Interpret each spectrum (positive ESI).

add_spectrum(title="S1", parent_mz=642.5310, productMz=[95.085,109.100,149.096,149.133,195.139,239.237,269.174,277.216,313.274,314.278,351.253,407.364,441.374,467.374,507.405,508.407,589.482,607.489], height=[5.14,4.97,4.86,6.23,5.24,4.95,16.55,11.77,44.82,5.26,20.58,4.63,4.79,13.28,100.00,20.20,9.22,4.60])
C37H72NO7+; most likely C37H68O7 as [M+NH4]+. No structure assigned. RT 16.0 min.

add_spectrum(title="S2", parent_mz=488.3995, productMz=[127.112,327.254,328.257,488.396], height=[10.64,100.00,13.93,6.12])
Tentative composition C27H54NO6+. RT 16.1 min.
Fragment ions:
- 488.396 C27H54NO6+ (precursor)
- 327.254 C19H35O4+
- 127.112 C8H15O+

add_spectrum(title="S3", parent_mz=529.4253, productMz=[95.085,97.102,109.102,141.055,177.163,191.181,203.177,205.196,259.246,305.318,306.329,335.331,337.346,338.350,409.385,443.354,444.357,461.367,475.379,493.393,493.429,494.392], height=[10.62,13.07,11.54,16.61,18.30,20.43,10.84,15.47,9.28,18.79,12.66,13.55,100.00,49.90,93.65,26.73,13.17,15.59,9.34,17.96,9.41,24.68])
Tentative composition C34H57O4+. (p = 0.54). RT 16.1 min.
Fragment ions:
- 475.379 C30H51O4+
- 443.354 C29H47O3+
- 409.385 C30H49+
- 337.346 C23H45O+
- 335.331 C23H43O+
- 177.163 C13H21+
- 141.055 C7H9O3+
- 109.102 C8H13+
- 97.102 C7H13+
- 95.085 C7H11+

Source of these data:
Source given for the study: eudicotyledons
Acquired on: Maxis II q-TOF
Preparation in this study: Plant extracts analysed on a Maxis II q-TOF with MS2 acquisition; solvent blanks and pooled QC injections interspersed.
Project: Various plant parts
